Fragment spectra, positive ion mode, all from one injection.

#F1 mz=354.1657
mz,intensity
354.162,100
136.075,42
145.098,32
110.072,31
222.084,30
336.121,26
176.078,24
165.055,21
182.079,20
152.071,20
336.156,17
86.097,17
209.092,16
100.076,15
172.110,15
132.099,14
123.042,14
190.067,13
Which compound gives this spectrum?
Losses from the precursor: H2O to 336.156. Small ions: 86.097 C5H12N+. Tentative formulas, best first: C16H24N3O6+ (86% of fragment height). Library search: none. RT = 1.9 min

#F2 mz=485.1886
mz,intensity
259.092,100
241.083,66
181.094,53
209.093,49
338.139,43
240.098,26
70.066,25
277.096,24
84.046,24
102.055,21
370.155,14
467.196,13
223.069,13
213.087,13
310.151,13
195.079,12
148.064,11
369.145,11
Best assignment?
Small ions: 102.055 C4H8NO2+, 84.046 C4H6NO+, 70.066 C4H8N+. Formula: undetermined. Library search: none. RT = 1.9 min

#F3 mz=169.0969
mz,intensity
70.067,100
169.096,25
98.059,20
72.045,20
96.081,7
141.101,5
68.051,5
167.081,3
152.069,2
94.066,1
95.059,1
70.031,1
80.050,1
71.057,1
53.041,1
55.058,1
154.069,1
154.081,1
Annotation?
Small ions: 96.081 C6H10N+, 72.045 C3H6NO+. Formula: undetermined. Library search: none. RT = 1.9 min

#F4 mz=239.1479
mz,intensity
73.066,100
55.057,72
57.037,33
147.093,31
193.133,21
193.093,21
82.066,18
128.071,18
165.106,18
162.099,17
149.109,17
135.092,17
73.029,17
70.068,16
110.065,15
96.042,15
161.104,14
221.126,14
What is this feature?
Small ions: 82.066 C5H8N+. Formula: undetermined. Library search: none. RT = 1.9 min

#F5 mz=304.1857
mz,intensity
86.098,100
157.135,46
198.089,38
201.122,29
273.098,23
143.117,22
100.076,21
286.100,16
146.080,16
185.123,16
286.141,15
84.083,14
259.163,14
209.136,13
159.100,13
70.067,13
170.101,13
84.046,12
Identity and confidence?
Ion formula C13H26N3O5+; adduct and structure open. This scan alone may not settle the call. RT = 1.9 min

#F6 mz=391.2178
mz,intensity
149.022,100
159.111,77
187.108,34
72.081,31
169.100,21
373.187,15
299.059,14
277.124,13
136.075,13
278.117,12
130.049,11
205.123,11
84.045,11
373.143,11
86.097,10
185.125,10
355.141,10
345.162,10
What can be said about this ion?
Ion formula probably C16H31N4O7+. (p = 0.57). RT = 1.9 min.
Chance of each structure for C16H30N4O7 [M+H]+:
- CC(C)C(NC(=O)C(N)CO)C(=O)NC(C(=O)NC(CO)C(=O)O)C(C)C (in silico) 8%
- CCCC(NC(=O)C(N)CO)C(=O)NC(C(=O)NC(CO)C(=O)O)C(C)C (in silico) 3%
- something else 89%

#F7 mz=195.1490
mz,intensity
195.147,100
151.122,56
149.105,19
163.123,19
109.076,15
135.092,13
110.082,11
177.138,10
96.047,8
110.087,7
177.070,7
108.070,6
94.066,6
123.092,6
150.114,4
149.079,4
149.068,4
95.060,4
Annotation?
Losses from the precursor: H2O to 177.138, CH4O to 163.123. Small ions: 123.092 C7H11N2+, 109.076 C6H9N2+, 95.060 C5H7N2+, 94.066 C6H8N+. Formula: undetermined. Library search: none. RT = 1.9 min

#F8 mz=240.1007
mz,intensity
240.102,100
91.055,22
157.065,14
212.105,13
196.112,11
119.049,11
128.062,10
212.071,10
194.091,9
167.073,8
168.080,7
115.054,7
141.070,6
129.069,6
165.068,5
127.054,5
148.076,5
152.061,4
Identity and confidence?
Losses from the precursor: CO to 212.105, C2H4 to 212.071, CO2 to 196.112. Ion formula probably C15H14NO2+. The call may need more than this one scan. (p = 0.56). RT = 1.9 min

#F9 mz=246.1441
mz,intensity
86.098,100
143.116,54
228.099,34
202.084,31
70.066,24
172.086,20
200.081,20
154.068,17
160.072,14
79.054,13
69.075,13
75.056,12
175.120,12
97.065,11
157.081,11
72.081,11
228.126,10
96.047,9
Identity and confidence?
C10H20N3O4+; most likely C10H19N3O4 as [M+H]+. No structure assigned. RT = 1.9 min

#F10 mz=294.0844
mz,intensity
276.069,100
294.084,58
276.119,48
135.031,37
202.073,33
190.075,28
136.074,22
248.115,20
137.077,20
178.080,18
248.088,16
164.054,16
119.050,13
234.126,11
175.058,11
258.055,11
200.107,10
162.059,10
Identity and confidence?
Formula: undetermined. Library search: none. RT = 1.9 min

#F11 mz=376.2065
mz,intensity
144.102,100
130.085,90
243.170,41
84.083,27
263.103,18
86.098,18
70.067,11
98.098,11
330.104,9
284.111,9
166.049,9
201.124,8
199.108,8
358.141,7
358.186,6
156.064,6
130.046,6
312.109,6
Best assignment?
Small ions: 86.098 C5H12N+. Tentative formulas, best first: C16H30N3O7+ (55% of fragment height). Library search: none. RT = 1.9 min

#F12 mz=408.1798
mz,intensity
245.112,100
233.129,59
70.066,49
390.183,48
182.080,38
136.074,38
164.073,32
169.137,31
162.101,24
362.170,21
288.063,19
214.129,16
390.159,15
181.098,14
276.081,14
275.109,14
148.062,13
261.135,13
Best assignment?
Small ions: 70.066 C4H8N+. Formula: undetermined. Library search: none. RT = 1.9 min

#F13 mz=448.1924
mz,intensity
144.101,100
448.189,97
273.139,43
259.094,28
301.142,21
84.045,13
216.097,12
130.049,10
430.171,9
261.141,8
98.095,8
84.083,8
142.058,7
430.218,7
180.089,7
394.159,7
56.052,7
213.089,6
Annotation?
Small ions: 84.045 C4H6NO+. Formula: undetermined. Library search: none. RT = 1.9 min

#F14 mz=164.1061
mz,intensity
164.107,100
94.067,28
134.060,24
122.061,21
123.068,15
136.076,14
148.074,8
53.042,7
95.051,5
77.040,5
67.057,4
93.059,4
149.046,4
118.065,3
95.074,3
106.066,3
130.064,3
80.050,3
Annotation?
Losses from the precursor: C2H4 to 136.076, C3H6 to 122.061, C2H6O to 118.065. C10H14NO+; most likely C10H13NO as [M+H]+. No structure assigned. (p = 0.88). RT = 1.9 min

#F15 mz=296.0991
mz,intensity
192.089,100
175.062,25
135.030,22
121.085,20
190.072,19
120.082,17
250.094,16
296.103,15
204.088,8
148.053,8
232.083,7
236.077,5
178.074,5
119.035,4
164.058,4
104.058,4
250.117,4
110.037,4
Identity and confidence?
Losses from the precursor: CH2O2 to 250.094. C11H14N5O5+; most likely C11H13N5O5 as [M+H]+. No structure assigned. (p = 0.89). RT = 1.9 min

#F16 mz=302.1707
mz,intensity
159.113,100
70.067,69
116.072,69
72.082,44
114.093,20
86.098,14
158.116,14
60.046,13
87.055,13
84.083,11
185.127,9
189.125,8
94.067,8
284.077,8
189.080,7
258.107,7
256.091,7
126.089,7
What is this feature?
Ion formula probably C13H24N3O5+. This ion alone may not settle the call. (p = 0.51). RT = 1.9 min

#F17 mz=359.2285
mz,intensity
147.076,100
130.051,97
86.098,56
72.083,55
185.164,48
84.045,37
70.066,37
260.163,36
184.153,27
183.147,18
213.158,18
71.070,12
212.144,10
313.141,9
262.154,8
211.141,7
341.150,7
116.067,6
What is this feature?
[M+H]+ of C16H30N4O5; a weak lead is Leu-Val-Gln, CC(C)CC(N)C(=O)NC(C(=O)NC(CCC(N)=O)C(=O)O)C(C)C or something close to it. Likely class: Polypeptides. (p = 0.51). RT = 1.9 min

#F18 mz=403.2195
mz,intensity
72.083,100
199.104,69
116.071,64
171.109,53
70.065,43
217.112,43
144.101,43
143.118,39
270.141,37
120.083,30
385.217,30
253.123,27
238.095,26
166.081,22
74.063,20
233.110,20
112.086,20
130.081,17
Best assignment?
Small ions: 116.071 C5H10NO2+, 70.065 C4H8N+. Formula: undetermined. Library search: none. RT = 1.9 min

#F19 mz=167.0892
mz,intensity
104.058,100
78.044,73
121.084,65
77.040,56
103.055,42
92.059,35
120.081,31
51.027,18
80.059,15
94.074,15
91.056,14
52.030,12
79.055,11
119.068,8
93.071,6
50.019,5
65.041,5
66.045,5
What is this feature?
Losses from the precursor: CH2O2 to 121.084. Ion formula C9H12NO2+; adduct and structure open. The selected precursor is its M+1 isotope peak. RT = 2.0 min

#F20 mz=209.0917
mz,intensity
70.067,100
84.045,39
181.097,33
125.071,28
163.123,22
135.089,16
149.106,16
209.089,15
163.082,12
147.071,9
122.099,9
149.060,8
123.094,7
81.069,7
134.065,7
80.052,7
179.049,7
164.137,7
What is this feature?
Losses from the precursor: CO to 181.097. C10H13N2O3+; most likely C10H12N2O3 as [M+H]+. No structure assigned. RT = 2.0 min

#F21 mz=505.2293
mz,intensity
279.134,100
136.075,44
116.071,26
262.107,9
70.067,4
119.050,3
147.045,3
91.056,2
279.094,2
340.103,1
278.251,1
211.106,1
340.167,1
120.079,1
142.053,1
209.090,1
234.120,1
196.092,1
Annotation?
C24H33N4O8+; most likely C24H32N4O8 as [M+H]+. No structure assigned. (p = 0.88). RT = 2.0 min

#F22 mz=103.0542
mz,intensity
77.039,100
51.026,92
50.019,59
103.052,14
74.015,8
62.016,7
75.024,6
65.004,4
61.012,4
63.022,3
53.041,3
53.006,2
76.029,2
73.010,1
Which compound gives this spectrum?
Ion formula C8H7+; adduct and structure open. Possibly formed in the source. Some main peaks are unassigned, so the spectrum may be mixed. RT = 2.0 min

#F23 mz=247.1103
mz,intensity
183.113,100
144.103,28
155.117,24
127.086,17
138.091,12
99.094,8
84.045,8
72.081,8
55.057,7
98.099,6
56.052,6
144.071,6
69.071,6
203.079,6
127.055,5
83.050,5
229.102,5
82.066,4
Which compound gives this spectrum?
Ion formula probably C10H19N2O3S+. (p = 0.65). RT = 2.0 min

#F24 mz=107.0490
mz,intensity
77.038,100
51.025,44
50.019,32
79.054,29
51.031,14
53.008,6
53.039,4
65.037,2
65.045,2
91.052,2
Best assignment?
Losses from the precursor: CO to 79.054, CH2O to 77.038. Ion formula probably C7H7O+. Possibly formed in the source. (p = 0.84). RT = 2.0 min

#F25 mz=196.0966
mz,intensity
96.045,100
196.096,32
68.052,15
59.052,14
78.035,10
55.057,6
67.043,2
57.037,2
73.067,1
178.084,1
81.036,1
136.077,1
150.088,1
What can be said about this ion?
Ion formula probably C10H14NO3+. This ion alone may not settle the call. (p = 0.83). RT = 2.0 min

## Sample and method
Source given for the study: vinegar
Acquired on: Agilent 5977B,  TripleTOF5600
Material: commercial vinegar
Study: Comprehensive Metabolomic Comparison of Five Cereal Vinegars Using Non-Targeted and Chemical Isotope Labeling LC-MS Analysis
